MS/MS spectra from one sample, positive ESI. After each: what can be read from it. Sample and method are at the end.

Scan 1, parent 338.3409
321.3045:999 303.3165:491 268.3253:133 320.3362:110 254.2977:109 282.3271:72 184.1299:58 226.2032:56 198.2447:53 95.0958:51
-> Best ion formula, uncertain: C22H44NO+. Observed at 2487 s.

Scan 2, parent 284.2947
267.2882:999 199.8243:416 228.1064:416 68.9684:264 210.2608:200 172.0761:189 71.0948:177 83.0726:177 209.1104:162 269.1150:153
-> Best ion formula, uncertain: C18H38NO+. Observed at 2448 s.

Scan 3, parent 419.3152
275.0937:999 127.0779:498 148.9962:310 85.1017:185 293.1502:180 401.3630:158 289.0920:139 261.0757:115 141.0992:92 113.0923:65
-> Best ion formula, uncertain: C26H43O4+. Some main peaks are unassigned, so the spectrum may be mixed. Observed at 2410 s.

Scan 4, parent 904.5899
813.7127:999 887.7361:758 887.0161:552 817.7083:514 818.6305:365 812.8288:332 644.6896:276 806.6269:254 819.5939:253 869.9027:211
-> Best ion formula, uncertain: C47H87NO13P+. Some main peaks are unassigned, so the spectrum may be mixed. Observed at 2431 s.

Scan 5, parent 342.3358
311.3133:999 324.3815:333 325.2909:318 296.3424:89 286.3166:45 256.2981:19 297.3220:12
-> Best ion formula, uncertain: C21H44NO2+. This scan alone may not settle the call. Some main peaks are unassigned, so the spectrum may be mixed. Observed at 2417 s.

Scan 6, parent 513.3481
457.2865:999[C28H42O3P+ (loss of C4H8)] 401.2239:240[C24H34O3P+ (loss of C8H16)] 513.3490:148[C32H50O3P+ (precursor)] 345.1620:19
-> Best ion formula, uncertain: C32H50O3P+. Confidence 0.72. Observed at 2523 s.
Candidates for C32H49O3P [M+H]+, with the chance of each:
- CC(C)COp1oc2c(C(C)(C)C)cc(C(C)(C)C)cc2c2cc(C(C)(C)C)cc(C(C)(C)C)c2o1 (12%)
- CCCCOp1oc2c(C(C)(C)C)cc(C(C)(C)C)cc2c2cc(C(C)(C)C)cc(C(C)(C)C)c2o1 (in silico) (8%)
- CC(C)COp1oc2c(CC(C)C)cc(CC(C)C)cc2c2cc(CC(C)C)cc(CC(C)C)c2o1 (4%)
- something else (76%)

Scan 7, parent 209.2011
209.2014:999[C13H25N2+ (precursor)] 100.1119:57[C6H14N+ (loss of C7H11N)] 182.1905:43[C12H24N+ (loss of HCN)] 149.0234:28 139.1232:24[C8H15N2+ (loss of C5H10)] 153.1389:9[C9H17N2+ (loss of C4H8)] 139.0731:9 127.0728:7
-> Ion C13H25N2+, likely [M+H]+ of C13H24N2; structure open. Confidence 0.80. Observed at 2541 s.

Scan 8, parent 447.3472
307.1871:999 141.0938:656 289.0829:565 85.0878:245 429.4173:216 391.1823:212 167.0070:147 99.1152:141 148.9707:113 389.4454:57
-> Best ion formula, uncertain: C28H47O4+. This scan alone may not settle the call. Some main peaks are unassigned, so the spectrum may be mixed. Observed at 2497 s.

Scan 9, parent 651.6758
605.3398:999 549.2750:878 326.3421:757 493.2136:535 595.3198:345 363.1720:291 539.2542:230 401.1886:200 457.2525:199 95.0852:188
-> Possibly a dimer of the ion at 326.3421. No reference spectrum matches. No confident formula. Low-mass fragments fit 95.0852 C7H11+. Observed at 2448 s.

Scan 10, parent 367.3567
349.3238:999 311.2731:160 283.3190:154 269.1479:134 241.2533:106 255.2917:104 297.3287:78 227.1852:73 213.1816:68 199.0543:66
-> Best ion formula, uncertain: C24H47O2+. Some main peaks are unassigned, so the spectrum may be mixed. Observed at 2423 s.

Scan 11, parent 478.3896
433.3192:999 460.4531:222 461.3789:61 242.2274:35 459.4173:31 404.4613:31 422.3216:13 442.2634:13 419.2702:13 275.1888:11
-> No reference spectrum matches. Ranked ion formulas (unconfirmed): C29H52NO4+, score 0.30. Observed at 2517 s.

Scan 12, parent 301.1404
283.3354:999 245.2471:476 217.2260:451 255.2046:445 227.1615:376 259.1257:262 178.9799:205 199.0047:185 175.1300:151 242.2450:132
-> Best ion formula, uncertain: C16H22NaO4+. This scan alone may not settle the call. Some main peaks are unassigned, so the spectrum may be mixed. Observed at 2361 s.

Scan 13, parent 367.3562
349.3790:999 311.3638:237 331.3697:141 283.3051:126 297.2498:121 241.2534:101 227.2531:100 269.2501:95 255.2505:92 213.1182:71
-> Composition C24H47O2+; not identified further. This scan alone may not settle the call. Some main peaks are unassigned, so the spectrum may be mixed. Observed at 2358 s.

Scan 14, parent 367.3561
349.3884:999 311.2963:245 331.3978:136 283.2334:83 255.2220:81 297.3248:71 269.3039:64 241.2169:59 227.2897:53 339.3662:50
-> Best ion formula, uncertain: C24H47O2+. This scan alone may not settle the call. Some main peaks are unassigned, so the spectrum may be mixed. Observed at 2486 s.

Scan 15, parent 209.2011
209.2014:999[C13H25N2+ (precursor)] 100.1119:25[C6H14N+ (loss of C7H11N)] 149.0235:23 182.1904:20[C12H24N+ (loss of HCN)] 139.1230:17[C8H15N2+ (loss of C5H10)]
-> Ion C13H25N2+, likely [M+H]+ of C13H24N2; structure open. Confidence 0.89. Observed at 2423 s.

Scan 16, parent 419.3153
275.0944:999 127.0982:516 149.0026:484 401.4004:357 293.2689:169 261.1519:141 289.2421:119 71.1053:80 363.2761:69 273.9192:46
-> Composition C26H43O4+; not identified further. This scan alone may not settle the call. Some main peaks are unassigned, so the spectrum may be mixed. Observed at 2480 s.

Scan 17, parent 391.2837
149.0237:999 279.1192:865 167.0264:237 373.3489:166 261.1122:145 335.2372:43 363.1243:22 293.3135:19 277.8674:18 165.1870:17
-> Ion C24H39O4+, likely [M+H]+ of C24H38O4; structure open. Some main peaks are unassigned, so the spectrum may be mixed. Observed at 2482 s.

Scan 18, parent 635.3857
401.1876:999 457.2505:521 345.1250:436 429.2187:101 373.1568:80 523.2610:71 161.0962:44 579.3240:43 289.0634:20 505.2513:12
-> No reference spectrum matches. Ranked ion formulas (unconfirmed): C39H56O5P+, score 0.58. The first would be C39H55O5P as [M+H]+. If C39H56O5P+: assigned ions: 579.3240 C35H48O5P+, 523.2610 C31H40O5P+, 457.2505 C27H38O4P+, 429.2187 C25H34O4P+, 401.1876 C23H30O4P+, 373.1568 C21H26O4P+, 345.1250 C19H22O4P+, 161.0962 C11H13O+. Observed at 2507 s.

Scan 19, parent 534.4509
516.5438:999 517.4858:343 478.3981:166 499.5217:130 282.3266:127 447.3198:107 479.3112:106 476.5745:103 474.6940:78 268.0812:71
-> Best ion formula, uncertain: C33H60NO4+. Some main peaks are unassigned, so the spectrum may be mixed. Observed at 2550 s.

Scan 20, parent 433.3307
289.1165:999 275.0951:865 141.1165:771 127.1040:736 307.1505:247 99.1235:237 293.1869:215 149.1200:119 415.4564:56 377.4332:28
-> Best ion formula, uncertain: C27H45O4+. This scan alone may not settle the call. Some main peaks are unassigned, so the spectrum may be mixed. Observed at 2421 s.

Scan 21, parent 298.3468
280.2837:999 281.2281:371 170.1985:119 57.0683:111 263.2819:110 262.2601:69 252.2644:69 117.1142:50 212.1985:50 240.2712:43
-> Best ion formula, uncertain: C20H44N+. Some main peaks are unassigned, so the spectrum may be mixed. Observed at 2540 s.

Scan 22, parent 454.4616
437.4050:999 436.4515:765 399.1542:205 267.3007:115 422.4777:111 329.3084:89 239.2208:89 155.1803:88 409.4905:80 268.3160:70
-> Best ion formula, uncertain: C29H60NO2+. Some main peaks are unassigned, so the spectrum may be mixed. Observed at 2427 s.

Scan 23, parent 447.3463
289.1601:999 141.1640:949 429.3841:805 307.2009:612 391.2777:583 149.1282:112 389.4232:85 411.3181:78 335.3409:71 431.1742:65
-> Best ion formula, uncertain: C28H47O4+. Some main peaks are unassigned, so the spectrum may be mixed. Observed at 2437 s.

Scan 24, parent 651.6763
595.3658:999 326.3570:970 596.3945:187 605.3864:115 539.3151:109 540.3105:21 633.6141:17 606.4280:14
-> Composition C42H87N2O2+; not identified further. This scan alone may not settle the call. Some main peaks are unassigned, so the spectrum may be mixed. Observed at 2383 s.

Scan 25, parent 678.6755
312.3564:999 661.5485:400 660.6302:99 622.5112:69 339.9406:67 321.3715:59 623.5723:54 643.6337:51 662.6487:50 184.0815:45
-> Best ion formula, uncertain: C44H88NO3+. This scan alone may not settle the call. Some main peaks are unassigned, so the spectrum may be mixed. Observed at 2388 s.

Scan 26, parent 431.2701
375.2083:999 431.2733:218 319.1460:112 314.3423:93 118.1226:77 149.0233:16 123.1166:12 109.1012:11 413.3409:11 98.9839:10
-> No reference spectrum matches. No confident formula. Losses from the precursor: C4H8 to 375.2083. Low-mass fragments fit 118.1226 C6H16NO+. Observed at 2457 s.

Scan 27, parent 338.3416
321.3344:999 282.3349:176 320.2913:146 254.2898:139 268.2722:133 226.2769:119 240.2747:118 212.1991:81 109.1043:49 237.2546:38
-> Best ion formula, uncertain: C22H44NO+. This ion alone may not settle the call. Some main peaks are unassigned, so the spectrum may be mixed. Observed at 2548 s.

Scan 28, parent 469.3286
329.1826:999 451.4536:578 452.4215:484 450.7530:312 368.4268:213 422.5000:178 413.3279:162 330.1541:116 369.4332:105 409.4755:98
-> Best ion formula, uncertain: C28H46NaO4+. This ion alone may not settle the call. Observed at 2543 s.

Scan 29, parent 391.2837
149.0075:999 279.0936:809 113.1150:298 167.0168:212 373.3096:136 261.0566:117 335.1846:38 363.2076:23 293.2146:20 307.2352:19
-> Best ion formula, uncertain: C24H39O4+. This scan alone may not settle the call. Some main peaks are unassigned, so the spectrum may be mixed. Observed at 2422 s.

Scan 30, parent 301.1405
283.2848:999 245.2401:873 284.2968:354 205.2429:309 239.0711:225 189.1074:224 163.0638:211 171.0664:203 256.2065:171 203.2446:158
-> Best ion formula, uncertain: C16H22NaO4+. This scan alone may not settle the call. Some main peaks are unassigned, so the spectrum may be mixed. Observed at 2547 s.

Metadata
Sample origin: Homo sapiens
MS platform: LTQ Orbitrap Velos
Method: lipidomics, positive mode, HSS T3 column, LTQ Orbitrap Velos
Time: 24 h
Extract: MPLEx chloroform phase (lipids)
Material: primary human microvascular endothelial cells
Treatment: mock infection
Dataset: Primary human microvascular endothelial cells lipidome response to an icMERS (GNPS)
